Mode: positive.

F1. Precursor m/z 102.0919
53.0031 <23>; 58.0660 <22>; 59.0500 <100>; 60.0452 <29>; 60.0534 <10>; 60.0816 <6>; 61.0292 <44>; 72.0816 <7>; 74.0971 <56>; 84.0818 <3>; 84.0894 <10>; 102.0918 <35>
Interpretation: Best ion formula, uncertain: C5H12NO+. Confidence 0.90. RT 366 s.
Peak assignments: m/z 58.0660 C3H8N+ loss of C2H4O; m/z 59.0500 C3H7O+ loss of C2H5N; m/z 60.0452 C2H6NO+ loss of C3H6; m/z 60.0816 C3H10N+ loss of C2H2O; m/z 72.0816 C4H10N+ loss of CH2O; m/z 74.0971 C4H12N+ loss of CO; m/z 102.0918 precursor

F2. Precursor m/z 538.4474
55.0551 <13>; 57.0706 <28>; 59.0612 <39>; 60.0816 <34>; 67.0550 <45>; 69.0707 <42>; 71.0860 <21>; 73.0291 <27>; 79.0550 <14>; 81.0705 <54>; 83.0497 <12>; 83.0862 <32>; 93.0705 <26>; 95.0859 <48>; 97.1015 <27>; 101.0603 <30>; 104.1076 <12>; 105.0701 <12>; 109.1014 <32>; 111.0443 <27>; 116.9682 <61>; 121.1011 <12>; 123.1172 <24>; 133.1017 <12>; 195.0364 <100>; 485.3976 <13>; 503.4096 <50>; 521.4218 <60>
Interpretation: Neutral losses: NH3 to 521.4218. Small ions: 133.1017 C10H13+, 123.1172 C9H15+, 111.0443 C6H7O2+, 109.1014 C8H13+, 105.0701 C8H9+, 104.1076 C5H14NO+, 101.0603 C5H9O2+, 97.1015 C7H13+, 95.0859 C7H11+, 93.0705 C7H9+, 83.0862 C6H11+, 83.0497 C5H7O+, 81.0705 C6H9+, 79.0550 C6H7+, 73.0291 C3H5O2+, 71.0860 C5H11+. No confident formula. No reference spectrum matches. RT 366 s.

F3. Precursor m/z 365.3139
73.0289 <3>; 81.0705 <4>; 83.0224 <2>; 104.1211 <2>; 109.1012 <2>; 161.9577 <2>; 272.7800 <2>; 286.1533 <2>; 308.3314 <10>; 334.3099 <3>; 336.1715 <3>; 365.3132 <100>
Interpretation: Small ions: 109.1012 C8H13+, 81.0705 C6H9+, 73.0289 C3H5O2+. No confident formula. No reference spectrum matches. RT 367 s.

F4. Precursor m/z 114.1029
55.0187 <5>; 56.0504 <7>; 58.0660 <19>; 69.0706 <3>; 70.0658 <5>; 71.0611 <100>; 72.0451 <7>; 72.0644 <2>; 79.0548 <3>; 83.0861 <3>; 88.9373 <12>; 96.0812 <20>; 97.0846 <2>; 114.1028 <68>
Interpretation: Ion C5H12N3+, likely [M+H]+ of C5H11N3; structure open. Confidence 0.73. RT 367 s.
Peak assignments: m/z 56.0504 C3H6N+ loss of C2H6N2; m/z 58.0660 C3H8N+ loss of C2H4N2; m/z 70.0658 C4H8N+ loss of CH4N2; m/z 71.0611 C3H7N2+ loss of C2H5N; m/z 114.1028 precursor

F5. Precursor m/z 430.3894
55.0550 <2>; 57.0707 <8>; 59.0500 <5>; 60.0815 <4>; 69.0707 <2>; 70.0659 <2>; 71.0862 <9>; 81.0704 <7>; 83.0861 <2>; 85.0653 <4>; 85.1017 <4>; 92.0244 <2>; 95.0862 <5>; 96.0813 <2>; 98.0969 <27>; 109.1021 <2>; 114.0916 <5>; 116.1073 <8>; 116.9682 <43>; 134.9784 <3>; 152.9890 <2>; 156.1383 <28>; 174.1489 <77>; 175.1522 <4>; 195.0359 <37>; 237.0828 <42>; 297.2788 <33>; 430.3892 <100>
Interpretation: Ion C25H52NO4+, likely [M+H]+ of C25H51NO4; structure open. Confidence 0.81. RT 370 s.
Peak assignments: m/z 57.0707 C4H9+; m/z 59.0500 C3H7O+; m/z 60.0815 C3H10N+; m/z 71.0862 C5H11+; m/z 81.0704 C6H9+; m/z 85.0653 C5H9O+; m/z 85.1017 C6H13+; m/z 95.0862 C7H11+; m/z 98.0969 C6H12N+; m/z 114.0916 C6H12NO+; m/z 116.1073 C6H14NO+; m/z 156.1383 C9H18NO+; m/z 174.1489 C9H20NO2+; m/z 430.3892 precursor
Chance of each structure for C25H51NO4 [M+H]+: CCCCCCCCCCCCCCCC(=O)OC(C)CN(CC(C)O)CC(C)O (in silico) 0.17; none of these 0.83

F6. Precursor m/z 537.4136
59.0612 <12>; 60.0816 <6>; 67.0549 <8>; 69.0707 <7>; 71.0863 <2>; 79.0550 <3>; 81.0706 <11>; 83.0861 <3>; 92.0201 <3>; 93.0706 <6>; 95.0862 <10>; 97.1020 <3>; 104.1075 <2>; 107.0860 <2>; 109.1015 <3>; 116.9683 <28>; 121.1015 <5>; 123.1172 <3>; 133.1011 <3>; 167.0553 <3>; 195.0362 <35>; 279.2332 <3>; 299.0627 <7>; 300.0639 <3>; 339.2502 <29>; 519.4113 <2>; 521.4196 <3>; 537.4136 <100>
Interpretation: Best ion formula, uncertain: C30H58NaO6+. This spectrum alone may not be enough to confirm it. RT 370 s.

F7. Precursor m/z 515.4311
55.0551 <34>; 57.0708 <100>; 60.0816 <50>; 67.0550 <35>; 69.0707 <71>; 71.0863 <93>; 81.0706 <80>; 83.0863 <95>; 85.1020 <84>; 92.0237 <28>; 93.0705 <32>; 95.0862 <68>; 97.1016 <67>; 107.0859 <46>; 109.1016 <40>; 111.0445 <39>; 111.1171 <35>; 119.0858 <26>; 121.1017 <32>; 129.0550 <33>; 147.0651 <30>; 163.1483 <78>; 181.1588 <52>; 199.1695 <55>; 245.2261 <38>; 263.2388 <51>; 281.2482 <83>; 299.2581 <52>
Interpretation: Best ion formula, uncertain: C30H59O6+. Confidence 0.69. RT 371 s.
Peak assignments: m/z 55.0551 C4H7+; m/z 57.0708 C4H9+; m/z 67.0550 C5H7+; m/z 69.0707 C5H9+; m/z 71.0863 C5H11+; m/z 81.0706 C6H9+; m/z 83.0863 C6H11+; m/z 85.1020 C6H13+; m/z 93.0705 C7H9+; m/z 95.0862 C7H11+; m/z 97.1016 C7H13+; m/z 107.0859 C8H11+; m/z 109.1016 C8H13+; m/z 111.0445 C6H7O2+; m/z 111.1171 C8H15+; m/z 119.0858 C9H11+; m/z 121.1017 C9H13+; m/z 129.0550 C6H9O3+; m/z 147.0651 C6H11O4+; m/z 163.1483 C12H19+; m/z 181.1588 C12H21O+; m/z 199.1695 C12H23O2+; m/z 263.2388 C18H31O+; m/z 281.2482 C18H33O2+

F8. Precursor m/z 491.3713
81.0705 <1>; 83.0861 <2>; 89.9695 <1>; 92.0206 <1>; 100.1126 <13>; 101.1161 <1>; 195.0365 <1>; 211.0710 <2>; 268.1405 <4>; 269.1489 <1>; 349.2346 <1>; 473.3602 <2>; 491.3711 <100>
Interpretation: Best ion formula, uncertain: C28H52NaO5+. This ion alone may not settle the call. RT 372 s.

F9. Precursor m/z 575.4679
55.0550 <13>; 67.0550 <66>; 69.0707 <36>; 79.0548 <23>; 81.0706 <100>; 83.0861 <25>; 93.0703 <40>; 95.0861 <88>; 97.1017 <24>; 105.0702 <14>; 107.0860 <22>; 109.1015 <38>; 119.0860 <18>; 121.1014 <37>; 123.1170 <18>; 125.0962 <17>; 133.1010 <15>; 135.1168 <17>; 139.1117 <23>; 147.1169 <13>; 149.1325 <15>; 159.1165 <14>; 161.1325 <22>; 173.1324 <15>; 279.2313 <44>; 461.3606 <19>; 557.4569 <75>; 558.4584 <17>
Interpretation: Best ion formula, uncertain: C36H63O5+. RT 372 s.
Peak assignments: m/z 55.0550 C4H7+; m/z 67.0550 C5H7+; m/z 69.0707 C5H9+; m/z 79.0548 C6H7+; m/z 81.0706 C6H9+; m/z 83.0861 C6H11+; m/z 93.0703 C7H9+; m/z 95.0861 C7H11+; m/z 97.1017 C7H13+; m/z 105.0702 C8H9+; m/z 107.0860 C8H11+; m/z 109.1015 C8H13+; m/z 119.0860 C9H11+; m/z 121.1014 C9H13+; m/z 123.1170 C9H15+; m/z 125.0962 C8H13O+; m/z 133.1010 C10H13+; m/z 135.1168 C10H15+; m/z 139.1117 C9H15O+; m/z 147.1169 C11H15+; m/z 149.1325 C11H17+; m/z 159.1165 C12H15+; m/z 161.1325 C12H17+; m/z 173.1324 C13H17+

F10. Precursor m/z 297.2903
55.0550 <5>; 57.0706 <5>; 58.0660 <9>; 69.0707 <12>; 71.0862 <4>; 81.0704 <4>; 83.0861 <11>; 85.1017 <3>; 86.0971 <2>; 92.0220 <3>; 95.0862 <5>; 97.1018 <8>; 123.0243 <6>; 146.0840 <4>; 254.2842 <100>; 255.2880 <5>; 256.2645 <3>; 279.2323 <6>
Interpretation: Best ion formula, uncertain: C18H37N2O+. RT 372 s.

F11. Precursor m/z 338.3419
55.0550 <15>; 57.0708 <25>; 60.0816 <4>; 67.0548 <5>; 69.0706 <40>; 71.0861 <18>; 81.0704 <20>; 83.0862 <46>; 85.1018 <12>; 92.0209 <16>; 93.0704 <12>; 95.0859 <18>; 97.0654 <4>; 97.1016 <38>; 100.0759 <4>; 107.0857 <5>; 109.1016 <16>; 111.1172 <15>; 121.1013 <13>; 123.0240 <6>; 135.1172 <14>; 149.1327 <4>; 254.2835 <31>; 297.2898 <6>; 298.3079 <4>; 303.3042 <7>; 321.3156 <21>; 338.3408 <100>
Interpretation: Neutral losses: NH3 to 321.3156. Ranked ion formulas (unconfirmed): C22H44NO+ 0.93. If right, neutral C22H43NO, [M+H]+. Under C22H44NO+: fragment formulas: 321.3156 C22H41O+, 149.1327 C11H17+, 135.1172 C10H15+, 121.1013 C9H13+, 111.1172 C8H15+, 109.1016 C8H13+, 107.0857 C8H11+, 100.0759 C5H10NO+, 97.1016 C7H13+, 97.0654 C6H9O+, 95.0859 C7H11+, 93.0704 C7H9+, 85.1018 C6H13+, 83.0862 C6H11+, 81.0704 C6H9+, 71.0861 C5H11+, 69.0706 C5H9+, 67.0548 C5H7+, 60.0816 C3H10N+, 57.0708 C4H9+, 55.0550 C4H7+. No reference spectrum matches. RT 372 s.

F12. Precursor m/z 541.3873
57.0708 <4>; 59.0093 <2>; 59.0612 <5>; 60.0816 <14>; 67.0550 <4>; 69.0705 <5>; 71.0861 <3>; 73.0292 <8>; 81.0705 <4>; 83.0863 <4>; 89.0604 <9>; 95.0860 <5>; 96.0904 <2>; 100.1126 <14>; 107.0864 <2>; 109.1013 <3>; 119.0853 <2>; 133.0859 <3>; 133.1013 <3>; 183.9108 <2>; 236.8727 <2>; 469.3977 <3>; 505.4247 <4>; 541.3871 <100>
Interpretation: Small ions: 133.1013 C10H13+, 109.1013 C8H13+, 107.0864 C8H11+, 100.1126 C6H14N+, 95.0860 C7H11+, 89.0604 C4H9O2+, 83.0863 C6H11+, 81.0705 C6H9+, 73.0292 C3H5O2+, 71.0861 C5H11+, 69.0705 C5H9+, 67.0550 C5H7+. Possible markers: 89.0604 (polyethylene glycol unit). No confident formula. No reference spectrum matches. RT 373 s.

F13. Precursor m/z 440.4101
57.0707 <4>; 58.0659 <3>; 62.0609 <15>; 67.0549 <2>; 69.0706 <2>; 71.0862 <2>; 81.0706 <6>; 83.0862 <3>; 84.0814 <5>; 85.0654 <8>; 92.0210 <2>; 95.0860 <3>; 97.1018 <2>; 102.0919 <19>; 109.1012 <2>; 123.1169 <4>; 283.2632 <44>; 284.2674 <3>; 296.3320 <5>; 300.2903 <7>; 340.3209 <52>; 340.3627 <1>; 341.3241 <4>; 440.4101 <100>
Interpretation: Ion C27H54NO3+, likely [M+H]+ of C27H53NO3; structure open. RT 374 s.

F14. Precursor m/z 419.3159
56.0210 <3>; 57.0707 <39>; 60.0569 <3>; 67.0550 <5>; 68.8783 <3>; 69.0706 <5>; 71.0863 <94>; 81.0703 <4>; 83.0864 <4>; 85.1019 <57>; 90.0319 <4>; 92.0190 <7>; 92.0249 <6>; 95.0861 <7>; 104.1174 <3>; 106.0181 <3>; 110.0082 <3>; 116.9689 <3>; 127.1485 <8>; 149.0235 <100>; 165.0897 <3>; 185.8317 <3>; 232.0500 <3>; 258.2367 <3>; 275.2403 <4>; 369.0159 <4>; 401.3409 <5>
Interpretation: Ion C26H43O4+, likely [M+H]+ of C26H42O4; structure open. Likely class: Benzene and substituted derivatives. Confidence 0.95. RT 376 s.
Peak assignments: m/z 57.0707 C4H9+; m/z 67.0550 C5H7+; m/z 69.0706 C5H9+; m/z 71.0863 C5H11+; m/z 81.0703 C6H9+; m/z 85.1019 C6H13+; m/z 95.0861 C7H11+; m/z 127.1485 C9H19+; m/z 149.0235 C8H5O3+
Chance of each structure for C26H42O4 [M+H]+: Diisononyl phthalate, CC(C)CCCCCCOC(=O)c1ccccc1C(=O)OCCCCCCC(C)C 0.30; Bis(3,5,5-trimethylhexyl) phthalate, CC(CCOC(=O)c1ccccc1C(=O)OCCC(C)CC(C)(C)C)CC(C)(C)C 0.05; bis(2,4-dimethylheptyl) benzene-1,2-dicarboxylate, CCCC(C)CC(C)COC(=O)c1ccccc1C(=O)OCC(C)CC(C)CCC 0.03; none of these 0.62

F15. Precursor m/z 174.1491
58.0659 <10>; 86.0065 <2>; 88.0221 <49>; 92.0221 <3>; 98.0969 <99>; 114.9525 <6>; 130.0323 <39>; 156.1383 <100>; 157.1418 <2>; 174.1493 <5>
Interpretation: Ion formula C9H20NO2+; adduct and structure open. Confidence 1.00. RT 376 s.
Peak assignments: m/z 58.0659 C3H8N+; m/z 98.0969 C6H12N+ loss of C3H8O2; m/z 156.1383 C9H18NO+ loss of H2O; m/z 174.1493 precursor
Chance of each structure for C9H21NO3 [M+H-H2O]+: Triisopropanolamine, CC(O)CN(CC(C)O)CC(C)O 0.30; none of these 0.70

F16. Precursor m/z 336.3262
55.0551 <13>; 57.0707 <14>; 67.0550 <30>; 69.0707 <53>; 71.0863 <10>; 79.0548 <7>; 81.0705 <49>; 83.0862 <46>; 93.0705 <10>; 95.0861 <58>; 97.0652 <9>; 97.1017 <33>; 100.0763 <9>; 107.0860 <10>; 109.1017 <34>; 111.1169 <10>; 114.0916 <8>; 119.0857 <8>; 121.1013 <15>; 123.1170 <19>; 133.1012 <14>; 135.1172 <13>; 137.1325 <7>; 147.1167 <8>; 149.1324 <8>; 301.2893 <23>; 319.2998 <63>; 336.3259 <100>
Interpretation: A weak lead: FA 22:2 amide, C22H41NO, [M+H]+. Confidence 0.92. RT 379 s.
Peak assignments: m/z 55.0551 C4H7+; m/z 57.0707 C4H9+; m/z 67.0550 C5H7+; m/z 69.0707 C5H9+; m/z 71.0863 C5H11+; m/z 79.0548 C6H7+; m/z 81.0705 C6H9+; m/z 83.0862 C6H11+; m/z 93.0705 C7H9+; m/z 95.0861 C7H11+; m/z 97.0652 C6H9O+; m/z 97.1017 C7H13+; m/z 100.0763 C5H10NO+; m/z 107.0860 C8H11+; m/z 109.1017 C8H13+; m/z 111.1169 C8H15+; m/z 114.0916 C6H12NO+; m/z 119.0857 C9H11+; m/z 121.1013 C9H13+; m/z 123.1170 C9H15+; m/z 133.1012 C10H13+; m/z 135.1172 C10H15+; m/z 137.1325 C10H17+; m/z 147.1167 C11H15+; m/z 149.1324 C11H17+; m/z 301.2893 C22H37+ loss of H2O + NH3; m/z 319.2998 C22H39O+ loss of NH3; m/z 336.3259 precursor

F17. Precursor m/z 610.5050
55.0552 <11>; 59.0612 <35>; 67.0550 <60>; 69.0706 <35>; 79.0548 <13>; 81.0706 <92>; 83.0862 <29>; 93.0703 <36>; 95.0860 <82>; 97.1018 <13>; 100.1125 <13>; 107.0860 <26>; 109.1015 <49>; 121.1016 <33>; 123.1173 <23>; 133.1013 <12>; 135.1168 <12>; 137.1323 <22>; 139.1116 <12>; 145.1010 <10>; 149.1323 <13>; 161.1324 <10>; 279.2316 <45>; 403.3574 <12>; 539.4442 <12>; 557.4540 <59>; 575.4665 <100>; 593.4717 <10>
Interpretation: Ion formula C36H68NO6+; adduct and structure open. Confidence 0.91. RT 379 s.
Peak assignments: m/z 55.0552 C4H7+; m/z 67.0550 C5H7+; m/z 69.0706 C5H9+; m/z 79.0548 C6H7+; m/z 81.0706 C6H9+; m/z 83.0862 C6H11+; m/z 93.0703 C7H9+; m/z 95.0860 C7H11+; m/z 97.1018 C7H13+; m/z 107.0860 C8H11+; m/z 109.1015 C8H13+; m/z 121.1016 C9H13+; m/z 123.1173 C9H15+; m/z 133.1013 C10H13+; m/z 135.1168 C10H15+; m/z 137.1323 C10H17+; m/z 139.1116 C9H15O+; m/z 145.1010 C11H13+; m/z 149.1323 C11H17+; m/z 161.1324 C12H17+

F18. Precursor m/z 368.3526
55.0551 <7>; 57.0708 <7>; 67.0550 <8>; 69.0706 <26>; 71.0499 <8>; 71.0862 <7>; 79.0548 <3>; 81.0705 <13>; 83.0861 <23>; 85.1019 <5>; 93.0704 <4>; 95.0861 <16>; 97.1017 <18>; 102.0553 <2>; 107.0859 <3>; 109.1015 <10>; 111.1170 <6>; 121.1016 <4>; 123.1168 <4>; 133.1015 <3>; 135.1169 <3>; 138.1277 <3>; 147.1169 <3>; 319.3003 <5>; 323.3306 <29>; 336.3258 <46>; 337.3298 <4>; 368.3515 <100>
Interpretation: Small ions: 133.1015 C10H13+, 121.1016 C9H13+, 111.1170 C8H15+, 109.1015 C8H13+, 107.0859 C8H11+, 102.0553 C4H8NO2+, 97.1017 C7H13+, 95.0861 C7H11+, 93.0704 C7H9+, 85.1019 C6H13+, 83.0861 C6H11+, 81.0705 C6H9+, 79.0548 C6H7+, 71.0862 C5H11+, 71.0499 C4H7O+. No confident formula. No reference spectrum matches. RT 379 s.

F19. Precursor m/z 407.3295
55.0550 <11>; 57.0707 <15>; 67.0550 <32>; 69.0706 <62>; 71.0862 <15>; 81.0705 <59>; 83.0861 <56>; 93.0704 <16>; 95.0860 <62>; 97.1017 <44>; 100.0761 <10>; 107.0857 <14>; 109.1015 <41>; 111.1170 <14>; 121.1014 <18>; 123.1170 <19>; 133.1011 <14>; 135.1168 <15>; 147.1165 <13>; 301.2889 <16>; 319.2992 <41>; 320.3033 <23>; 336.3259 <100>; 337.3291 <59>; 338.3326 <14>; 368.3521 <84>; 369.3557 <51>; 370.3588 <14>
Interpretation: Small ions: 123.1170 C9H15+, 121.1014 C9H13+, 111.1170 C8H15+, 109.1015 C8H13+, 107.0857 C8H11+, 100.0761 C5H10NO+, 97.1017 C7H13+, 95.0860 C7H11+, 93.0704 C7H9+, 83.0861 C6H11+, 81.0705 C6H9+, 71.0862 C5H11+, 69.0706 C5H9+. No confident formula. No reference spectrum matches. RT 379 s.

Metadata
Species: Homo sapiens
Instrument: Q-Exactive MS
Study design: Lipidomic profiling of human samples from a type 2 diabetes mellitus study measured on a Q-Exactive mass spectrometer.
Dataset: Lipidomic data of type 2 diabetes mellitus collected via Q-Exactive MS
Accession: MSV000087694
